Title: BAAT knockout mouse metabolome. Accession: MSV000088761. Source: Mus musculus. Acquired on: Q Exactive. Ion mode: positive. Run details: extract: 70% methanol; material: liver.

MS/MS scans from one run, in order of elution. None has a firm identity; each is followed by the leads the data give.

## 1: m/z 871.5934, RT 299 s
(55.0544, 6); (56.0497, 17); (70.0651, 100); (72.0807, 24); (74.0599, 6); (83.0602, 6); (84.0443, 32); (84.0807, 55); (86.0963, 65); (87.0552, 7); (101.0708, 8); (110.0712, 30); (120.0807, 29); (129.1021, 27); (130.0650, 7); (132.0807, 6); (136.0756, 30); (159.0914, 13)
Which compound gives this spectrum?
Tentative composition C41H79N10O10+. This ion alone may not settle the call.
Annotated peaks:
- 55.0544 C4H7+
- 56.0497 C3H6N+
- 70.0651 C4H8N+
- 72.0807 C4H10N+
- 74.0599 C3H8NO+
- 83.0602 C4H7N2+
- 84.0443 C4H6NO+
- 84.0807 C5H10N+
- 86.0963 C5H12N+
- 87.0552 C3H7N2O+
- 101.0708 C4H9N2O+
- 110.0712 C5H8N3+
- 130.0650 C9H8N+
- 132.0807 C9H10N+
- 159.0914 C10H11N2+

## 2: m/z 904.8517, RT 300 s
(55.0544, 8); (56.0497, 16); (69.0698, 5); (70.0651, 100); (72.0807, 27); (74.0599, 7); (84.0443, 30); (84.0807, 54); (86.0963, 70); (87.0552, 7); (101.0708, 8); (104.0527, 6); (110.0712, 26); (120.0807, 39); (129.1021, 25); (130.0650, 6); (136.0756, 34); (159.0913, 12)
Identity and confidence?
Low-mass fragments fit 159.0913 C10H11N2+, 130.0650 C9H8N+, 110.0712 C5H8N3+, 101.0708 C4H9N2O+, 87.0552 C3H7N2O+, 86.0963 C5H12N+, 84.0807 C5H10N+, 84.0443 C4H6NO+, 74.0599 C3H8NO+, 72.0807 C4H10N+, 70.0651 C4H8N+, 69.0698 C5H9+, 56.0497 C3H6N+, 55.0544 C4H7+.

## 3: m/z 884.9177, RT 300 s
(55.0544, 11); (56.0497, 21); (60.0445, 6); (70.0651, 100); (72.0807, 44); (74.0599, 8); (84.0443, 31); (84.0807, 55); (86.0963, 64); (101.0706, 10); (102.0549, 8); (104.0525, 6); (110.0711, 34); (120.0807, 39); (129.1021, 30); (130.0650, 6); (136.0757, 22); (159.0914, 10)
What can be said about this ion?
Low-mass fragments fit 159.0914 C10H11N2+, 130.0650 C9H8N+, 110.0711 C5H8N3+, 102.0549 C4H8NO2+, 101.0706 C4H9N2O+, 86.0963 C5H12N+, 84.0807 C5H10N+, 84.0443 C4H6NO+, 74.0599 C3H8NO+, 72.0807 C4H10N+, 70.0651 C4H8N+, 60.0445 C2H6NO+, 56.0497 C3H6N+, 55.0544 C4H7+.

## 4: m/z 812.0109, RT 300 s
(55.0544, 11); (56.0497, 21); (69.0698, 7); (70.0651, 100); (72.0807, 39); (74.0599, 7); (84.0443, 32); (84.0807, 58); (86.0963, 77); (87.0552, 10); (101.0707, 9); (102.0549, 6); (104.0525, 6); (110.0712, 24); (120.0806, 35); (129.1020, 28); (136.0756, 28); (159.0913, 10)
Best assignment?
Low-mass fragments fit 159.0913 C10H11N2+, 110.0712 C5H8N3+, 102.0549 C4H8NO2+, 101.0707 C4H9N2O+, 87.0552 C3H7N2O+, 86.0963 C5H12N+, 84.0807 C5H10N+, 84.0443 C4H6NO+, 74.0599 C3H8NO+, 72.0807 C4H10N+, 70.0651 C4H8N+, 69.0698 C5H9+, 56.0497 C3H6N+, 55.0544 C4H7+.

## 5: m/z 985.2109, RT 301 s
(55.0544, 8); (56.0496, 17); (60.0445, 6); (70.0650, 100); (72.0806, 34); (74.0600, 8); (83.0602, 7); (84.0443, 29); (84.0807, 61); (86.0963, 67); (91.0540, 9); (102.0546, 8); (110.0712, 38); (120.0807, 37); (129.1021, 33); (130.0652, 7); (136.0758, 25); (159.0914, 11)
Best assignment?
Low-mass fragments fit 159.0914 C10H11N2+, 130.0652 C9H8N+, 110.0712 C5H8N3+, 102.0546 C4H8NO2+, 91.0540 C7H7+, 86.0963 C5H12N+, 84.0807 C5H10N+, 84.0443 C4H6NO+, 83.0602 C4H7N2+, 74.0600 C3H8NO+, 72.0806 C4H10N+, 70.0650 C4H8N+, 60.0445 C2H6NO+, 56.0496 C3H6N+, 55.0544 C4H7+.

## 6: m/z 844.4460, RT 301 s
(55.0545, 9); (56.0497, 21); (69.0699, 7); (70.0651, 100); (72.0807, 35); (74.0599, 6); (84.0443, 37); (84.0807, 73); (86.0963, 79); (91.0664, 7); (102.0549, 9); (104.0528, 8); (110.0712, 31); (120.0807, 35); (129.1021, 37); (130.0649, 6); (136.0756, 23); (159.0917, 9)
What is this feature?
Low-mass fragments fit 159.0917 C10H11N2+, 130.0649 C9H8N+, 110.0712 C5H8N3+, 102.0549 C4H8NO2+, 86.0963 C5H12N+, 84.0807 C5H10N+, 84.0443 C4H6NO+, 74.0599 C3H8NO+, 72.0807 C4H10N+, 70.0651 C4H8N+, 69.0699 C5H9+, 56.0497 C3H6N+, 55.0545 C4H7+.

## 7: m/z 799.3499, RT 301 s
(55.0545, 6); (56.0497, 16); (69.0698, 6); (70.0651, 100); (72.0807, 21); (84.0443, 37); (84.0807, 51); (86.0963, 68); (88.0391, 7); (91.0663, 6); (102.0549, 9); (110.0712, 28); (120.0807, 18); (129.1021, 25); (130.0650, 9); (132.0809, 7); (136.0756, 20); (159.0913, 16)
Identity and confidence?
Low-mass fragments fit 159.0913 C10H11N2+, 132.0809 C9H10N+, 130.0650 C9H8N+, 110.0712 C5H8N3+, 102.0549 C4H8NO2+, 88.0391 C3H6NO2+, 86.0963 C5H12N+, 84.0807 C5H10N+, 84.0443 C4H6NO+, 72.0807 C4H10N+, 70.0651 C4H8N+, 69.0698 C5H9+, 56.0497 C3H6N+, 55.0545 C4H7+.

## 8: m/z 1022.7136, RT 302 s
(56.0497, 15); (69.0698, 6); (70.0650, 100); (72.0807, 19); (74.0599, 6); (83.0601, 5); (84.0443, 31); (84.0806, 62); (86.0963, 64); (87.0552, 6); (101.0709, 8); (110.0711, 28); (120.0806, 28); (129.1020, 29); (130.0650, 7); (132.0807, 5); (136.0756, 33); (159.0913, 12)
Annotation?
Low-mass fragments fit 159.0913 C10H11N2+, 132.0807 C9H10N+, 130.0650 C9H8N+, 110.0711 C5H8N3+, 101.0709 C4H9N2O+, 87.0552 C3H7N2O+, 86.0963 C5H12N+, 84.0806 C5H10N+, 84.0443 C4H6NO+, 83.0601 C4H7N2+, 74.0599 C3H8NO+, 72.0807 C4H10N+, 70.0650 C4H8N+, 69.0698 C5H9+, 56.0497 C3H6N+.

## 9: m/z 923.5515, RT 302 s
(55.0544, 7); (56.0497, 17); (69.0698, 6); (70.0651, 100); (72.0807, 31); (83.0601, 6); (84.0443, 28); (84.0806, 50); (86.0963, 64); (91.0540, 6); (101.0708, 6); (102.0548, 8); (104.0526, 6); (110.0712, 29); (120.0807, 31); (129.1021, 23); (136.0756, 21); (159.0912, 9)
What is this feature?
Low-mass fragments fit 159.0912 C10H11N2+, 110.0712 C5H8N3+, 102.0548 C4H8NO2+, 101.0708 C4H9N2O+, 91.0540 C7H7+, 86.0963 C5H12N+, 84.0806 C5H10N+, 84.0443 C4H6NO+, 83.0601 C4H7N2+, 72.0807 C4H10N+, 70.0651 C4H8N+, 69.0698 C5H9+, 56.0497 C3H6N+, 55.0544 C4H7+.

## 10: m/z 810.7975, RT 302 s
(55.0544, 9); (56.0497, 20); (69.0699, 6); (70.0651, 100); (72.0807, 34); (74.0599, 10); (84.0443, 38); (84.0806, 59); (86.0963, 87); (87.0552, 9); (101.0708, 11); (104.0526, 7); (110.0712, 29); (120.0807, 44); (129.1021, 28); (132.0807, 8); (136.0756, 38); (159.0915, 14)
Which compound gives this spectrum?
Low-mass fragments fit 159.0915 C10H11N2+, 132.0807 C9H10N+, 110.0712 C5H8N3+, 101.0708 C4H9N2O+, 87.0552 C3H7N2O+, 86.0963 C5H12N+, 84.0806 C5H10N+, 84.0443 C4H6NO+, 74.0599 C3H8NO+, 72.0807 C4H10N+, 70.0651 C4H8N+, 69.0699 C5H9+, 56.0497 C3H6N+, 55.0544 C4H7+.

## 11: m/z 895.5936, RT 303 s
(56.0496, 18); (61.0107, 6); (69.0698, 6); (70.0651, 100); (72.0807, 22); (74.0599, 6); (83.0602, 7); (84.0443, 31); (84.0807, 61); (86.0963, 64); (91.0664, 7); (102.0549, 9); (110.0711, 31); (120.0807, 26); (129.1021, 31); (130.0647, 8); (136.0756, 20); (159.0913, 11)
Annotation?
Low-mass fragments fit 159.0913 C10H11N2+, 130.0647 C9H8N+, 110.0711 C5H8N3+, 102.0549 C4H8NO2+, 86.0963 C5H12N+, 84.0807 C5H10N+, 84.0443 C4H6NO+, 83.0602 C4H7N2+, 74.0599 C3H8NO+, 72.0807 C4H10N+, 70.0651 C4H8N+, 69.0698 C5H9+, 56.0496 C3H6N+.

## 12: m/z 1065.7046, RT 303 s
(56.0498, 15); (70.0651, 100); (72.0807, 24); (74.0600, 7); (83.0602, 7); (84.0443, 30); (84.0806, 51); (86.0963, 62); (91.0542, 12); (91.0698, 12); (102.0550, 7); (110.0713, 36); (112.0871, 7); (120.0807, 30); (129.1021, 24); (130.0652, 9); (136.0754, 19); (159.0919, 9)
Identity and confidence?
Low-mass fragments fit 159.0919 C10H11N2+, 130.0652 C9H8N+, 112.0871 C5H10N3+, 110.0713 C5H8N3+, 102.0550 C4H8NO2+, 91.0542 C7H7+, 86.0963 C5H12N+, 84.0806 C5H10N+, 84.0443 C4H6NO+, 83.0602 C4H7N2+, 74.0600 C3H8NO+, 72.0807 C4H10N+, 70.0651 C4H8N+, 56.0498 C3H6N+.

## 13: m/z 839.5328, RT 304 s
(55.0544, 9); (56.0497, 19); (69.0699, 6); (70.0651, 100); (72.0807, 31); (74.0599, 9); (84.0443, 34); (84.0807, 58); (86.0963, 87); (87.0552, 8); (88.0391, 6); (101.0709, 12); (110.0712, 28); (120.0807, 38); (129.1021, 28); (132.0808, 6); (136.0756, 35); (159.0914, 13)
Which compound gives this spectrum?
Low-mass fragments fit 159.0914 C10H11N2+, 132.0808 C9H10N+, 110.0712 C5H8N3+, 101.0709 C4H9N2O+, 88.0391 C3H6NO2+, 87.0552 C3H7N2O+, 86.0963 C5H12N+, 84.0807 C5H10N+, 84.0443 C4H6NO+, 74.0599 C3H8NO+, 72.0807 C4H10N+, 70.0651 C4H8N+, 69.0699 C5H9+, 56.0497 C3H6N+, 55.0544 C4H7+.

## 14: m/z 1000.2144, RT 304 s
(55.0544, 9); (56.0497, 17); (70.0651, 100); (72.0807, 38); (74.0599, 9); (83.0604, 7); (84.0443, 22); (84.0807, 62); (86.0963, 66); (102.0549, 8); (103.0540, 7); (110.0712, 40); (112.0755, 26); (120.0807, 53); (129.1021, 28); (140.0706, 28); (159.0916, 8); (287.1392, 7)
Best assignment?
Low-mass fragments fit 159.0916 C10H11N2+, 140.0706 C7H10NO2+, 112.0755 C6H10NO+, 110.0712 C5H8N3+, 103.0540 C8H7+, 102.0549 C4H8NO2+, 86.0963 C5H12N+, 84.0807 C5H10N+, 84.0443 C4H6NO+, 83.0604 C4H7N2+, 74.0599 C3H8NO+, 72.0807 C4H10N+, 70.0651 C4H8N+, 56.0497 C3H6N+, 55.0544 C4H7+.

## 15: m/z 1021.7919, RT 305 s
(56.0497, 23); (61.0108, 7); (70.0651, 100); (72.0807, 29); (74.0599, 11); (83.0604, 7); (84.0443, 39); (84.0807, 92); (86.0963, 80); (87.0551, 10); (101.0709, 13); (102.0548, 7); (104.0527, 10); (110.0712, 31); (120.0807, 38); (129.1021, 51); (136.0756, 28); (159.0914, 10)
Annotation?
Low-mass fragments fit 159.0914 C10H11N2+, 110.0712 C5H8N3+, 102.0548 C4H8NO2+, 101.0709 C4H9N2O+, 87.0551 C3H7N2O+, 86.0963 C5H12N+, 84.0807 C5H10N+, 84.0443 C4H6NO+, 83.0604 C4H7N2+, 74.0599 C3H8NO+, 72.0807 C4H10N+, 70.0651 C4H8N+, 56.0497 C3H6N+.

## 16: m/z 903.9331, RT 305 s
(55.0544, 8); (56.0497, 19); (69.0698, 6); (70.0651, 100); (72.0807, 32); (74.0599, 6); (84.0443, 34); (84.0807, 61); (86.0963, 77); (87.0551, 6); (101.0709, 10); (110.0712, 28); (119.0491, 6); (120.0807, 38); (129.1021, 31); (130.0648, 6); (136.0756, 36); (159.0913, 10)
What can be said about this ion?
Low-mass fragments fit 159.0913 C10H11N2+, 130.0648 C9H8N+, 110.0712 C5H8N3+, 101.0709 C4H9N2O+, 87.0551 C3H7N2O+, 86.0963 C5H12N+, 84.0807 C5H10N+, 84.0443 C4H6NO+, 74.0599 C3H8NO+, 72.0807 C4H10N+, 70.0651 C4H8N+, 69.0698 C5H9+, 56.0497 C3H6N+, 55.0544 C4H7+.

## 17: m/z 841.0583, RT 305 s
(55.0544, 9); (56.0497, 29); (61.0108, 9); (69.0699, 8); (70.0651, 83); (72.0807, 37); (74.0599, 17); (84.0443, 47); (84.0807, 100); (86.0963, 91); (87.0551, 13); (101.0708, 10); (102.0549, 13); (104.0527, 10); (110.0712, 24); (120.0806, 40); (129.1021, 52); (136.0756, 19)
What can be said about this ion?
Low-mass fragments fit 110.0712 C5H8N3+, 102.0549 C4H8NO2+, 101.0708 C4H9N2O+, 87.0551 C3H7N2O+, 86.0963 C5H12N+, 84.0807 C5H10N+, 84.0443 C4H6NO+, 74.0599 C3H8NO+, 72.0807 C4H10N+, 70.0651 C4H8N+, 69.0699 C5H9+, 56.0497 C3H6N+, 55.0544 C4H7+.

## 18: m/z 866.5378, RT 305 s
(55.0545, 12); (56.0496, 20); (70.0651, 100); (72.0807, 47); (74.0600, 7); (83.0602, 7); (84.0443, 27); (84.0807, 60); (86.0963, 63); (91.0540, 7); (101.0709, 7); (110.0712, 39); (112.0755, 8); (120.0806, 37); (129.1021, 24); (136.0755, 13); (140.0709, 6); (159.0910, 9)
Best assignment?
Low-mass fragments fit 159.0910 C10H11N2+, 140.0709 C7H10NO2+, 112.0755 C6H10NO+, 110.0712 C5H8N3+, 101.0709 C4H9N2O+, 91.0540 C7H7+, 86.0963 C5H12N+, 84.0807 C5H10N+, 84.0443 C4H6NO+, 83.0602 C4H7N2+, 74.0600 C3H8NO+, 72.0807 C4H10N+, 70.0651 C4H8N+, 56.0496 C3H6N+, 55.0545 C4H7+.

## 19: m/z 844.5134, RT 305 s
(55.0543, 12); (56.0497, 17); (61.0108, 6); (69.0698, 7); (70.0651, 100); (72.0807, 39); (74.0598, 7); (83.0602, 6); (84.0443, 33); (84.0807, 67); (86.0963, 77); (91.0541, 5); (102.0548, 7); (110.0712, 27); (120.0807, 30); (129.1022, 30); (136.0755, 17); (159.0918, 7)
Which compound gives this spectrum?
Tentative composition C41H71N7NaO10+. This ion alone may not settle the call.
Annotated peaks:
- 55.0543 C4H7+
- 56.0497 C3H6N+
- 69.0698 C5H9+
- 70.0651 C4H8N+
- 72.0807 C4H10N+
- 74.0598 C3H8NO+
- 83.0602 C4H7N2+
- 84.0443 C4H6NO+
- 84.0807 C5H10N+
- 86.0963 C5H12N+
- 91.0541 C7H7+
- 102.0548 C4H8NO2+
- 110.0712 C5H8N3+
- 159.0918 C10H11N2+

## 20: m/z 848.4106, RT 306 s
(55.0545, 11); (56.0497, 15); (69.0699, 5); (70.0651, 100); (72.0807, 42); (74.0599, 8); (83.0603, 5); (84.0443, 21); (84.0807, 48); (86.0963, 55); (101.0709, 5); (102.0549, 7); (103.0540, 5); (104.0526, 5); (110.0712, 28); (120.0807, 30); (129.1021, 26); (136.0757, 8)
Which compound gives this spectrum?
Low-mass fragments fit 110.0712 C5H8N3+, 102.0549 C4H8NO2+, 101.0709 C4H9N2O+, 86.0963 C5H12N+, 84.0807 C5H10N+, 84.0443 C4H6NO+, 83.0603 C4H7N2+, 74.0599 C3H8NO+, 72.0807 C4H10N+, 70.0651 C4H8N+, 56.0497 C3H6N+, 55.0545 C4H7+.

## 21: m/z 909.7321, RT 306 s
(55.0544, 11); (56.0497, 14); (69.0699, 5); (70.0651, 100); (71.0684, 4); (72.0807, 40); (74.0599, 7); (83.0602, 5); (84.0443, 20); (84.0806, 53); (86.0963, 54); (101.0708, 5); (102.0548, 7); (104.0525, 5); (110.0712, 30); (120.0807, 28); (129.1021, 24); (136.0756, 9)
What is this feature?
Low-mass fragments fit 110.0712 C5H8N3+, 102.0548 C4H8NO2+, 101.0708 C4H9N2O+, 86.0963 C5H12N+, 84.0806 C5H10N+, 84.0443 C4H6NO+, 83.0602 C4H7N2+, 74.0599 C3H8NO+, 72.0807 C4H10N+, 70.0651 C4H8N+, 69.0699 C5H9+, 56.0497 C3H6N+, 55.0544 C4H7+.

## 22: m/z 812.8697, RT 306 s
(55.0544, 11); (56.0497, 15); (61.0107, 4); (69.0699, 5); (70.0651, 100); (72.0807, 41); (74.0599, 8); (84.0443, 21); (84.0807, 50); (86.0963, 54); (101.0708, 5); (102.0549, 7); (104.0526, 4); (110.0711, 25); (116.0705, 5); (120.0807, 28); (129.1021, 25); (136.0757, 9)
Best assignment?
Low-mass fragments fit 110.0711 C5H8N3+, 102.0549 C4H8NO2+, 86.0963 C5H12N+, 84.0807 C5H10N+, 84.0443 C4H6NO+, 74.0599 C3H8NO+, 72.0807 C4H10N+, 70.0651 C4H8N+, 69.0699 C5H9+, 56.0497 C3H6N+, 55.0544 C4H7+.

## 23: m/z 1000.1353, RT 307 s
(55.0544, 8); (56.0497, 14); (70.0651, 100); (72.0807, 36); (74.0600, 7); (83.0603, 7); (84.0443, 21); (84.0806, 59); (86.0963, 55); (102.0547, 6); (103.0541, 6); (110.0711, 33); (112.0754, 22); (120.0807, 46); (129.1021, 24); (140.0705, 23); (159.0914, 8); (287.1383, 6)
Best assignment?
Low-mass fragments fit 159.0914 C10H11N2+, 140.0705 C7H10NO2+, 112.0754 C6H10NO+, 110.0711 C5H8N3+, 103.0541 C8H7+, 102.0547 C4H8NO2+, 86.0963 C5H12N+, 84.0806 C5H10N+, 84.0443 C4H6NO+, 83.0603 C4H7N2+, 74.0600 C3H8NO+, 72.0807 C4H10N+, 70.0651 C4H8N+, 56.0497 C3H6N+, 55.0544 C4H7+.

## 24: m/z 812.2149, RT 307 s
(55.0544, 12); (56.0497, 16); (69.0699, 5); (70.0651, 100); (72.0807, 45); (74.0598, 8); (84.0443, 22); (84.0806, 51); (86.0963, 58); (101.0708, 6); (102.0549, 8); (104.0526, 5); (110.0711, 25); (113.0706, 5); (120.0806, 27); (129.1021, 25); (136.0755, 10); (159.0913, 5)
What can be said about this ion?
Low-mass fragments fit 159.0913 C10H11N2+, 110.0711 C5H8N3+, 102.0549 C4H8NO2+, 101.0708 C4H9N2O+, 86.0963 C5H12N+, 84.0806 C5H10N+, 84.0443 C4H6NO+, 74.0598 C3H8NO+, 72.0807 C4H10N+, 70.0651 C4H8N+, 69.0699 C5H9+, 56.0497 C3H6N+, 55.0544 C4H7+.

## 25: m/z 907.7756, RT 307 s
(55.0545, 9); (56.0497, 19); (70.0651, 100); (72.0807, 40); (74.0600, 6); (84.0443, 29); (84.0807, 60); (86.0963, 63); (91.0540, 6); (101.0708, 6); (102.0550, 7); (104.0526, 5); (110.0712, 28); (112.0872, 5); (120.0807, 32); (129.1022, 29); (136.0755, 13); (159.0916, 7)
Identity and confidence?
Low-mass fragments fit 159.0916 C10H11N2+, 110.0712 C5H8N3+, 102.0550 C4H8NO2+, 101.0708 C4H9N2O+, 91.0540 C7H7+, 86.0963 C5H12N+, 84.0807 C5H10N+, 84.0443 C4H6NO+, 74.0600 C3H8NO+, 72.0807 C4H10N+, 70.0651 C4H8N+, 56.0497 C3H6N+, 55.0545 C4H7+.
